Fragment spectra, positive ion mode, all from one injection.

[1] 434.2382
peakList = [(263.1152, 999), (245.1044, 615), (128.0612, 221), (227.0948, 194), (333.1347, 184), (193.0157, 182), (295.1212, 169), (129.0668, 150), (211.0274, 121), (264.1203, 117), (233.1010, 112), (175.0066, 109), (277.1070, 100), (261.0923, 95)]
Unknown. RT = 365 s

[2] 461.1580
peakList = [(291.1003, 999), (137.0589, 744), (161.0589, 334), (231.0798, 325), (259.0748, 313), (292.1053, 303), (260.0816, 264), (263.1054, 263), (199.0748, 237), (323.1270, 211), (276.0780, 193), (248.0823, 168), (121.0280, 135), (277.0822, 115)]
Ion C27H25O7+, likely [M+H]+ of C27H24O7; structure open. RT = 368 s.
Fragment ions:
  323.1270 C20H19O4+ (C7H6O3 lost)
  291.1003 C19H15O3+ (C8H10O4 lost)
  276.0780 C18H12O3+•
  263.1054 C18H15O2+ (C9H10O5 lost)
  260.0816 C18H12O2+•
  259.0748 C18H11O2+
  248.0823 C17H12O2+•
  231.0798 C17H11O+
  199.0748 C13H11O2+
  161.0589 C10H9O2+
  137.0589 C8H9O2+
  121.0280 C7H5O2+

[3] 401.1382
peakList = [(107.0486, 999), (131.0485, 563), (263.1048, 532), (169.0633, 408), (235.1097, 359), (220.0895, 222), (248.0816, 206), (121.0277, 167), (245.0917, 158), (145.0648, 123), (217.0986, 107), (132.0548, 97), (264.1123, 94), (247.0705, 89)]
Ion formula probably C25H21O5+. RT = 376 s.
Fragment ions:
  263.1048 C18H15O2+ (C7H6O3 lost)
  248.0816 C17H12O2+•
  169.0633 C12H9O+
  145.0648 C10H9O+
  131.0485 C9H7O+
  121.0277 C7H5O2+
  107.0486 C7H7O+

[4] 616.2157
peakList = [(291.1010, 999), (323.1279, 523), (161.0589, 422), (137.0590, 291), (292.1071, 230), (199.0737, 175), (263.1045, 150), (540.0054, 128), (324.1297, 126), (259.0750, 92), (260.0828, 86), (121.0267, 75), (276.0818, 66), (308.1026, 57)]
Likely Quiquesetinerviusin a, COc1cc(C2Oc3c(OC)cc(C=CCOC(=O)c4ccc(O)cc4)cc3C2COC(=O)c2ccc(O)cc2)ccc1O (C34H30O10, [M+NH4]+). RT = 383 s.
Candidates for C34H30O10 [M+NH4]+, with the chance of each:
  Quiquesetinerviusin a, COc1cc(C2Oc3c(OC)cc(C=CCOC(=O)c4ccc(O)cc4)cc3C2COC(=O)c2ccc(O)cc2)ccc1O, p=0.74
  none of these, p=0.26
Fragment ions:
  323.1279 C20H19O4+
  291.1010 C19H15O3+
  263.1045 C18H15O2+
  259.0750 C18H11O2+
  199.0737 C13H11O2+
  161.0589 C10H9O2+
  137.0590 C8H9O2+

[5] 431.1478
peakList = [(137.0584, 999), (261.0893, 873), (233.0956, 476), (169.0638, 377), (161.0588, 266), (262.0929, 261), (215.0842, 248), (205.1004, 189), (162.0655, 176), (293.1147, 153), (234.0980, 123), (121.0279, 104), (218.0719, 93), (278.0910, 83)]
Ion C26H23O6+, likely [M+H]+ of C26H22O6; structure open. RT = 387 s.
Candidates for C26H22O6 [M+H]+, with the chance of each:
  C=C1c2cc(C=CCOC(=O)c3ccc(O)cc3)ccc2OC1c1ccc(O)c(OC)c1 (in silico), p=0.13
  none of these, p=0.87
Fragment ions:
  261.0893 C18H13O2+ (C8H10O4 lost)
  233.0956 C17H13O+ (C9H10O5 lost)
  215.0842 C17H11+
  205.1004 C16H13+
  169.0638 C12H9O+
  161.0588 C10H9O2+
  137.0584 C8H9O2+
  121.0279 C7H5O2+

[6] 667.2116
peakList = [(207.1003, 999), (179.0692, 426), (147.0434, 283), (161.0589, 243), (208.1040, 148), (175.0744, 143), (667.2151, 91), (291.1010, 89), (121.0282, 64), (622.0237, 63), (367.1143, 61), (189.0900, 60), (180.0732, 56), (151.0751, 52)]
Ion C36H36NaO11+, likely [M+Na]+ of C36H36O11; structure open. RT = 393 s.
Candidates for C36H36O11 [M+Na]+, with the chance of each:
  Quiquesetinerviusin c, CCOC(c1ccc(O)c(OC)c1)C(COC(=O)c1ccc(O)cc1)Oc1ccc(C=CCOC(=O)c2ccc(O)cc2)cc1OC, p=0.45
  none of these, p=0.55
Fragment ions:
  667.2151 precursor
  367.1143 C19H20NaO6+
  291.1010 C19H15O3+
  207.1003 C12H15O3+
  189.0900 C12H13O2+
  179.0692 C10H11O3+
  175.0744 C11H11O2+
  161.0589 C10H9O2+
  151.0751 C9H11O2+
  147.0434 C9H7O2+
  121.0282 C7H5O2+

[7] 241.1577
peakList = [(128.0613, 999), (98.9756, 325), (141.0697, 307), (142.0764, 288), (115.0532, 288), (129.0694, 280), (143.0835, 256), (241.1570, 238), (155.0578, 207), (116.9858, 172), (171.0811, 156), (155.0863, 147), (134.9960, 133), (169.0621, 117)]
Small ions: 141.0697 C11H9+, 129.0694 C10H9+, 115.0532 C9H7+. RT = 406 s

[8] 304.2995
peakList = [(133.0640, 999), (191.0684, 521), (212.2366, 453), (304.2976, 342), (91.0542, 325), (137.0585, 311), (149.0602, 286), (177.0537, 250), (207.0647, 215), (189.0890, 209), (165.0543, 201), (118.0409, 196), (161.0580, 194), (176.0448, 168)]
Composition C21H38N+; not identified further. A better scan would help confirm this. Much of the strong signal is not assigned to this ion. RT = 414 s

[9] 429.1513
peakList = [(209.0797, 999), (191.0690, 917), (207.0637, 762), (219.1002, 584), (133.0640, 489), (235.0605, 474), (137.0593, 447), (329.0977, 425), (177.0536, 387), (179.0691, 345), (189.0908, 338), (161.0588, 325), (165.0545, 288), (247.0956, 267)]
Tentatively CC=C(C)C(=O)OC(c1cc(OC)c2c(c1)OCO2)C(C)OC(=O)C1(C)OC1C or a related isomer (C21H26O8, [M+Na]+). Likely class: Benzodioxoles. RT = 415 s.
Candidates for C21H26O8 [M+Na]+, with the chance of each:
  CC=C(C)C(=O)OC(c1cc(OC)c2c(c1)OCO2)C(C)OC(=O)C1(C)OC1C, p=0.19
  COc1cc(C(OC(=O)C=C(C)C)C(C)OC(=O)C2(C)OC2C)cc2c1OCO2, p=0.14
  none of these, p=0.67
Fragment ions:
  329.0977 C16H18NaO6+ (C5H8O2 lost)
  247.0956 C14H15O4+ (C7H11NaO4 lost)
  219.1002 C13H15O3+
  209.0797 C11H13O4+
  207.0637 C11H11O4+
  191.0690 C11H11O3+
  189.0908 C12H13O2+
  179.0691 C10H11O3+
  177.0536 C10H9O3+
  165.0545 C9H9O3+
  161.0588 C10H9O2+
  137.0593 C8H9O2+
  133.0640 C9H9O+

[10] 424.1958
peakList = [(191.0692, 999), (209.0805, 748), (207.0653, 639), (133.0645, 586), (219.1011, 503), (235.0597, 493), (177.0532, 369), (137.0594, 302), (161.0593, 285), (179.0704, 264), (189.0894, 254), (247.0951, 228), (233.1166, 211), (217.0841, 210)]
Ion C21H30NO8+, likely [M+NH4]+ of C21H26O8; structure open. Likely class: Benzodioxoles. This ion alone may not settle the call. RT = 416 s.
Fragment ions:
  247.0951 C14H15O4+ (C7H15NO4 lost)
  235.0597 C12H11O5+ (C9H19NO3 lost)
  233.1166 C14H17O3+ (C7H13NO5 lost)
  219.1011 C13H15O3+
  209.0805 C11H13O4+
  207.0653 C11H11O4+
  191.0692 C11H11O3+
  189.0894 C12H13O2+
  179.0704 C10H11O3+
  177.0532 C10H9O3+
  161.0593 C10H9O2+
  137.0594 C8H9O2+
  133.0645 C9H9O+

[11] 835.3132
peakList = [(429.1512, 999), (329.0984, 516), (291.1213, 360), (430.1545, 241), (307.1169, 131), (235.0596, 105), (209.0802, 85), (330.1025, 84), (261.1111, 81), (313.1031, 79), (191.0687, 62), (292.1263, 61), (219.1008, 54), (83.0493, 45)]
Ion formula probably C42H52NaO16+. RT = 416 s.
Fragment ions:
  329.0984 C16H18NaO6+
  313.1031 C16H18NaO5+
  307.1169 C16H19O6+
  291.1213 C16H19O5+
  261.1111 C15H17O4+
  235.0596 C12H11O5+
  219.1008 C13H15O3+
  209.0802 C11H13O4+
  191.0687 C11H11O3+
  83.0493 C5H7O+

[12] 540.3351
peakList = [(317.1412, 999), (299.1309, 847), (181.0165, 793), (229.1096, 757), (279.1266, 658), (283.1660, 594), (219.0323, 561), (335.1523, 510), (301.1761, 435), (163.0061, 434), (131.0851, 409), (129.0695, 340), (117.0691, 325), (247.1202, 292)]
Small ions: 131.0851 C10H11+, 129.0695 C10H9+, 117.0691 C9H9+. RT = 422 s

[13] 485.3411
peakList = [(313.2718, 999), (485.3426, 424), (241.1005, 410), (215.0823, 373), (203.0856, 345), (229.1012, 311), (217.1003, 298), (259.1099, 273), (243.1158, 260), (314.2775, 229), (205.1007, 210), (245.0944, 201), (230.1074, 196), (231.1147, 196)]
Not annotated. RT = 422 s

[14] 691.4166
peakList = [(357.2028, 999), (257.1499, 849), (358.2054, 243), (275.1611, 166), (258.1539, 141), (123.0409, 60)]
Ion formula probably C40H60NaO8+. Likely class: Prenol lipids. RT = 424 s.
Fragment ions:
  357.2028 C20H30NaO4+
  275.1611 C15H24NaO3+
  257.1499 C15H22NaO2+
  123.0409 C5H8NaO2+

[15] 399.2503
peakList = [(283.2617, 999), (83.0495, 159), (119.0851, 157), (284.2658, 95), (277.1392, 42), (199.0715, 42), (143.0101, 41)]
Ion formula probably C18H40O7P+. Much of the strong signal is not assigned to this ion. RT = 440 s

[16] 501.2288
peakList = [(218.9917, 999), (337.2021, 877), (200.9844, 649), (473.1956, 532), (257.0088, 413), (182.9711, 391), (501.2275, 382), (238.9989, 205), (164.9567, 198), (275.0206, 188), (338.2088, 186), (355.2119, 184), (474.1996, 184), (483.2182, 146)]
Precursor loses H2O to 483.2182, C2H4 to 473.1956. RT = 446 s

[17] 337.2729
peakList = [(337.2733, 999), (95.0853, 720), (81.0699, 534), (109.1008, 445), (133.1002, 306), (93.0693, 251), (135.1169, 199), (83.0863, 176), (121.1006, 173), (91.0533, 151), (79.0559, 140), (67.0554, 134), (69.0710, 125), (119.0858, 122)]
Tentatively the lipid MG 18:2 (C21H38O4, [M+H-H2O]+). RT = 446 s.
Fragment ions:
  337.2733 precursor
  135.1169 C10H15+
  133.1002 C10H13+
  121.1006 C9H13+
  119.0858 C9H11+
  109.1008 C8H13+
  95.0853 C7H11+
  93.0693 C7H9+
  91.0533 C7H7+
  81.0699 C6H9+

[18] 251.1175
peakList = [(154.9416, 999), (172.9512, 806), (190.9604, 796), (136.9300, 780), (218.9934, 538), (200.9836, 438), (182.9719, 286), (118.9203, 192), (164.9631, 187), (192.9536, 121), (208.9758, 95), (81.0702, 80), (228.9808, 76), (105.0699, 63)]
Likely inorganic or metal-containing ion. RT = 447 s

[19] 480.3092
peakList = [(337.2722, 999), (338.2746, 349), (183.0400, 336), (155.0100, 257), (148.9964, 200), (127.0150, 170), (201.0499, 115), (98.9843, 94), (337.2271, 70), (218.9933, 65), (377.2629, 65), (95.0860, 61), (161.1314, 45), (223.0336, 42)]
Ion C23H47NO7P+, likely [M+NH4]+ of C23H43O7P; structure open. This ion alone may not settle the call. RT = 452 s.
Fragment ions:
  337.2722 C21H37O3+ (C2H10NO4P lost)
  161.1314 C12H17+
  155.0100 C3H8O5P+
  127.0150 C2H8O4P+
  98.9843 H4O4P+
  95.0860 C7H11+

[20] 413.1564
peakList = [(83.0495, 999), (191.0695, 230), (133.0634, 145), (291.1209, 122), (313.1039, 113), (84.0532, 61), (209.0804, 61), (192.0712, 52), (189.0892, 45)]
Tentatively CC=C(C)C(=O)OC(C)C(OC(=O)C(C)=CC)c1cc(OC)c2c(c1)OCO2 (C21H26O7, [M+Na]+). Likely class: Benzodioxoles. RT = 453 s.
Candidates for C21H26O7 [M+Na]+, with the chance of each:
  CC=C(C)C(=O)OC(C)C(OC(=O)C(C)=CC)c1cc(OC)c2c(c1)OCO2, p=0.51
  none of these, p=0.49
Fragment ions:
  313.1039 C16H18NaO5+ (C5H8O2 lost)
  291.1209 C16H19O5+ (C5H7NaO2 lost)
  209.0804 C11H13O4+
  191.0695 C11H11O3+
  133.0634 C9H9O+
  83.0495 C5H7O+

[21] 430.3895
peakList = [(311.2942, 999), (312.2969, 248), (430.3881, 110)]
Tentatively bis(2-hydroxyethyl)-methyl-(2-octadecanoyloxyethyl)azanium, CCCCCCCCCCCCCCCCCC(=O)OCC[N+](C)(CCO)CCO or a related isomer (C25H52NO4, [M]+). RT = 478 s.
Candidates, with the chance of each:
  bis(2-hydroxyethyl)-methyl-(2-octadecanoyloxyethyl)azanium, CCCCCCCCCCCCCCCCCC(=O)OCC[N+](C)(CCO)CCO as [M]+, p=0.62
  2-(2-prop-2-enoxyethoxy)ethyl octadecanoate, C=CCOCCOCCOC(=O)CCCCCCCCCCCCCCCCC as [M+NH4]+, p=0.04
  2-[2-[2-(methylamino)ethoxy]ethoxy]ethyl octadecanoate, CCCCCCCCCCCCCCCCCC(=O)OCCOCCOCCNC as [M+H]+, p=0.03
  none of these, p=0.31
Fragment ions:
  430.3881 precursor
  311.2942 C20H39O2+ (C5H13NO2 lost)

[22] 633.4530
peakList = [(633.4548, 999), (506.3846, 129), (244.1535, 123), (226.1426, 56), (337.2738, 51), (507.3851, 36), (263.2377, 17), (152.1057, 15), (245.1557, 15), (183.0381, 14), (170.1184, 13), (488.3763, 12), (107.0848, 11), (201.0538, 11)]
Ion formula probably C32H66NaO10+. This ion alone may not settle the call. RT = 507 s

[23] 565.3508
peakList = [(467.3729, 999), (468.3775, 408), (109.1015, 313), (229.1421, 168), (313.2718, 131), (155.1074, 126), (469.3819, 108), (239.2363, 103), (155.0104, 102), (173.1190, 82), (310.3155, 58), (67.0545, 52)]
Likely the lipid PA 25:1;O (C28H53O9P, [M+H]+). RT = 521 s.
Fragment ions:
  467.3729 C28H51O5+ (H3PO4 lost)
  313.2718 C19H37O3+
  239.2363 C16H31O+
  229.1421 C12H21O4+
  155.0104 C3H8O5P+
  109.1015 C8H13+
  67.0545 C5H7+

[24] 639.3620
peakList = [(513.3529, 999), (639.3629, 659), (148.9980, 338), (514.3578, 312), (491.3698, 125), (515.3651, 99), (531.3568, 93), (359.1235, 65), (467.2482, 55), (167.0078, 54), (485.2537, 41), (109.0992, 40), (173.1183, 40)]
Ion formula probably C32H57NaO9P+. RT = 531 s.
Fragment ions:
  639.3629 precursor
  531.3568 C30H53NaO4P+ (C2H4O5 lost)
  167.0078 C2H9NaO5P+

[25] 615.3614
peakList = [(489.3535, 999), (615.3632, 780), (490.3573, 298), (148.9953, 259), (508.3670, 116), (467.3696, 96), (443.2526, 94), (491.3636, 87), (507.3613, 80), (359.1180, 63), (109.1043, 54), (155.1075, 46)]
Ion C30H57NaO9P+, likely [M+Na]+ of C30H57O9P; structure open. RT = 560 s.
Candidates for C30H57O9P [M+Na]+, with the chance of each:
  CCCCCCCCCCCCCCCC(=O)OCC(COP(=O)(O)OCC)OC(=O)CCCCCCCC=O (in silico), p=0.20
  none of these, p=0.80
Fragment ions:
  615.3632 precursor
  489.3535 C28H50NaO5+ (C2H7O4P lost)

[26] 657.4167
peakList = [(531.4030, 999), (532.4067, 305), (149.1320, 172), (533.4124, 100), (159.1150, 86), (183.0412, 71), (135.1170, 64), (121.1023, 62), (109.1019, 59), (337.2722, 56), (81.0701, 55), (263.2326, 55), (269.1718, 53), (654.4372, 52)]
Small ions: 149.1320 C11H17+, 135.1170 C10H15+, 81.0701 C6H9+. RT = 572 s

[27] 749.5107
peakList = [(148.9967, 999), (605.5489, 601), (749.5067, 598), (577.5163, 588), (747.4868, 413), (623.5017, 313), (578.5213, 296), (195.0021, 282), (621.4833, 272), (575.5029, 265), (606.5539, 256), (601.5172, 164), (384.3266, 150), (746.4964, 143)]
Ion C41H75NaO8P+, likely [M+Na]+ of C41H75O8P; structure open. RT = 575 s.
Candidates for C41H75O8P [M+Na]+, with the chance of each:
  CCCCCC=CCC=CCCCCCCCC(=O)OC(COC(=O)CCCCCCCC=CCCCCCCCC)COP(=O)(O)OCC, p=0.30
  CCC=CCC=CCC=CCCCCCCCCCC(=O)OC(COC(=O)CCCCCCCCCCCCCCC)COP(=O)(O)OCC, p=0.17
  none of these, p=0.53
Fragment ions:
  749.5067 precursor
  605.5489 C39H73O4+ (C2H2NaO4P lost)
  575.5029 C37H67O4+ (C4H8NaO4P lost)
  195.0021 C3H9NaO6P+
  148.9967 C2H7NaO4P+

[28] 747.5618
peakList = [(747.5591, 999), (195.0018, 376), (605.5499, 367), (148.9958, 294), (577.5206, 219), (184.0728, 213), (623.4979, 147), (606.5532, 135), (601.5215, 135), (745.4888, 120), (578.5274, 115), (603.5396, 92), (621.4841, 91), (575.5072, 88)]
Unknown. RT = 583 s

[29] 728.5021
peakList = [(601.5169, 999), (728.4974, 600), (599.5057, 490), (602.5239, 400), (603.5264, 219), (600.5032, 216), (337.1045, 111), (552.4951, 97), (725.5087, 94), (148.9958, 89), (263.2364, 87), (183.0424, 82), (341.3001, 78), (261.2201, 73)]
Unassigned. RT = 586 s

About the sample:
Source given for the study: food metagenome
Acquired on: maXis
Preparation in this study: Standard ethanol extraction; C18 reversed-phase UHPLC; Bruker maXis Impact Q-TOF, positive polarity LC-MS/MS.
Material: carrot
Treatment: raw
Method: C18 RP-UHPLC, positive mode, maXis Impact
Extract: ethanol
Project: GFOP - Food - Plate12 fruit vegetable
Repository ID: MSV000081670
